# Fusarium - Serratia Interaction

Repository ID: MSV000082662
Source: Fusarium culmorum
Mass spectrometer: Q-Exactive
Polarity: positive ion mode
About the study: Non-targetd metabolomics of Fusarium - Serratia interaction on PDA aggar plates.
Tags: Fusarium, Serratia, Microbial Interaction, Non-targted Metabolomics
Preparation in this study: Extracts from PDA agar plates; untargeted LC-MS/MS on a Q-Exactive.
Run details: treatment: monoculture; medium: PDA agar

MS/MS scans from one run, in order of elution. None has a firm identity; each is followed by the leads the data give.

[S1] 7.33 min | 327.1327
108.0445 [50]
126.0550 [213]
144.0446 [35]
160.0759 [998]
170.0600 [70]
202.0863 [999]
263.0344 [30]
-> Tentative composition C18H19N2O4+.
Peak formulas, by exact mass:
108.0445 = C6H6NO+
126.0550 = C6H8NO2+
160.0759 = C10H10NO+ (C8H9NO3 lost)
170.0600 = C11H8NO+ (C7H11NO3 lost)
202.0863 = C12H12NO2+ (C6H7NO2 lost)

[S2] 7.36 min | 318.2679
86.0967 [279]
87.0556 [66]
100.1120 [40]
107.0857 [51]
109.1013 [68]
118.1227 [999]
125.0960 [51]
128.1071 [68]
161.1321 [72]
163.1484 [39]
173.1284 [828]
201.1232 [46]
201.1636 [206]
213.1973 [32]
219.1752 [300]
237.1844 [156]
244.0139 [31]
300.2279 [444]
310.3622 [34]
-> Small ions: 118.1227 C6H16NO+, 109.1013 C8H13+, 107.0857 C8H11+, 87.0556 C3H7N2O+, 86.0967 C5H12N+.

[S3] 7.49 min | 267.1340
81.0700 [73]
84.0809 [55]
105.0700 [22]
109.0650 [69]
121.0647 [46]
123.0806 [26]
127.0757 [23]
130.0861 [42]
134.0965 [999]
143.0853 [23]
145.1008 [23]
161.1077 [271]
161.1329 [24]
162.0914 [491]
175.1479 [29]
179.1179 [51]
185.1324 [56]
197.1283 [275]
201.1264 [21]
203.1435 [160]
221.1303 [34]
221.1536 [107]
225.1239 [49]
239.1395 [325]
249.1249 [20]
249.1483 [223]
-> Likely formula C13H18N2O4 ([M+H]+, ion C13H19N2O4+). Class: Carboxylic acids and derivatives.
Peak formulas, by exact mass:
81.0700 = C6H9+ (C7H10N2O4 lost)
84.0809 = C5H10N+ (C8H9NO4 lost)
109.0650 = C7H9O+ (C6H10N2O3 lost)
121.0647 = C8H9O+ (C5H10N2O3 lost)
130.0861 = C6H12NO2+ (C7H7NO2 lost)
134.0965 = C9H12N+ (C4H7NO4 lost)
161.1077 = C10H13N2+ (C3H6O4 lost)
162.0914 = C10H12NO+ (C3H7NO3 lost)
179.1179 = C10H15N2O+ (C3H4O3 lost)
197.1283 = C10H17N2O2+ (C3H2O2 lost)
225.1239 = C11H17N2O3+ (C2H2O lost)
239.1395 = C12H19N2O3+ (CO lost)
Structure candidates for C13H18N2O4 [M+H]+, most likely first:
CC(=O)NC(CCCCn1cccc1C=O)C(=O)O (in silico), p=0.19
something else, p=0.81

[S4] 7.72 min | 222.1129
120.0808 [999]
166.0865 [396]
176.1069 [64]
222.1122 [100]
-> [M+H]+ of C12H15NO3, probably 3-phenyl-2-(propanoylamino)propanoic acid, CCC(=O)NC(Cc1ccccc1)C(=O)O. Class: Carboxylic acids and derivatives.
Peak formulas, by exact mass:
120.0808 = C8H10N+ phenylalanine immonium
166.0865 = C9H12NO2+ from *NC(Cc1ccccc1)C(=O)O
176.1069 = C11H14NO+ (CH2O2 lost)
222.1122 = precursor
Structure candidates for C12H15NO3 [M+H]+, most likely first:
3-phenyl-2-(propanoylamino)propanoic acid, CCC(=O)NC(Cc1ccccc1)C(=O)O, p=0.74
something else, p=0.26

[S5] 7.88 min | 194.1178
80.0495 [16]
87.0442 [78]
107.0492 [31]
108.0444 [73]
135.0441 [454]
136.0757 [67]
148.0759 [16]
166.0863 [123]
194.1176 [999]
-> Likely formula C11H15NO2 ([M+H]+, ion C11H16NO2+).
Peak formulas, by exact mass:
87.0442 = C4H7O2+ (C7H9N lost)
107.0492 = C7H7O+ (C4H9NO lost)
108.0444 = C6H6NO+ (C5H10O lost)
135.0441 = C8H7O2+ (C3H9N lost)
136.0757 = C8H10NO+ (C3H6O lost)
166.0863 = C9H12NO2+ (C2H4 lost)
194.1176 = precursor
Structure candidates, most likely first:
isoproterenol, CC(C)NCC(O)c1ccc(O)c(O)c1 as [M+H-H2O]+, p=0.05
2-phenyl-2-(propylamino)acetic acid, CCCNC(C(=O)O)c1ccccc1 as [M+H]+, p=0.05
2-phenyl-2-(propan-2-ylamino)acetic acid, CC(C)NC(C(=O)O)c1ccccc1 as [M+H]+, p=0.03
something else, p=0.87

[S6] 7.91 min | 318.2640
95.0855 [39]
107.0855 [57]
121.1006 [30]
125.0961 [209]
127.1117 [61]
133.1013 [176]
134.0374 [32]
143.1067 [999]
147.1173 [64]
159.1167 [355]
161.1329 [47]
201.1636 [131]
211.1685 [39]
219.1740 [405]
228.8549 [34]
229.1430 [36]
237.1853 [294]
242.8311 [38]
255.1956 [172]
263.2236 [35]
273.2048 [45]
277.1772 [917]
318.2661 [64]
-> Tentative composition C17H36NO4+.
Peak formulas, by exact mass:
107.0855 = C8H11+
125.0961 = C8H13O+ (C9H23NO3 lost)
127.1117 = C8H15O+ (C9H21NO3 lost)
133.1013 = C10H13+ (C7H23NO4 lost)
143.1067 = C8H15O2+ (C9H21NO2 lost)
147.1173 = C11H15+ (C6H21NO4 lost)
159.1167 = C12H15+ (C5H21NO4 lost)
161.1329 = C12H17+ (C5H19NO4 lost)
201.1636 = C15H21+ (C2H15NO4 lost)
219.1740 = C15H23O+ (C2H13NO3 lost)
237.1853 = C15H25O2+ (C2H11NO2 lost)
255.1956 = C15H27O3+ (C2H9NO lost)
273.2048 = C15H29O4+ (C2H7N lost)
318.2661 = precursor

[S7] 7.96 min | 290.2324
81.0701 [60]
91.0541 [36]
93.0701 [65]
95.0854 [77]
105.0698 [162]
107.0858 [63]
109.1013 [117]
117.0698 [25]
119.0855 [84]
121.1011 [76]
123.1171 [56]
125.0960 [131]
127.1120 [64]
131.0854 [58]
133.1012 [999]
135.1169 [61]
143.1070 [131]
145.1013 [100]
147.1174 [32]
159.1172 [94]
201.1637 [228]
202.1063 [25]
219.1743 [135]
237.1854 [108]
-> Likely formula C15H28O4 ([M+NH4]+, ion C15H32NO4+).
Peak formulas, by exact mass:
81.0701 = C6H9+
93.0701 = C7H9+ (C8H23NO4 lost)
95.0854 = C7H11+ (C8H21NO4 lost)
105.0698 = C8H9+ (C7H23NO4 lost)
107.0858 = C8H11+ (C7H21NO4 lost)
109.1013 = C8H13+ (C7H19NO4 lost)
119.0855 = C9H11+ (C6H21NO4 lost)
121.1011 = C9H13+ (C6H19NO4 lost)
123.1171 = C9H15+ (C6H17NO4 lost)
125.0960 = C8H13O+ (C7H19NO3 lost)
127.1120 = C8H15O+ (C7H17NO3 lost)
131.0854 = C10H11+ (C5H21NO4 lost)
133.1012 = C10H13+ (C5H19NO4 lost)
135.1169 = C10H15+ (C5H17NO4 lost)
143.1070 = C8H15O2+ (C7H17NO2 lost)
145.1013 = C11H13+ (C4H19NO4 lost)
159.1172 = C12H15+ (C3H17NO4 lost)
201.1637 = C15H21+ (H11NO4 lost)
219.1743 = C15H23O+ (H9NO3 lost)
237.1854 = C15H25O2+ (2 H2O + NH3 lost)

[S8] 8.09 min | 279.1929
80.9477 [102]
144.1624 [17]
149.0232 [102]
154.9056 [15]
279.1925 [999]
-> Tentative composition C15H28NaO3+. Another ion of the same compound would help confirm this.
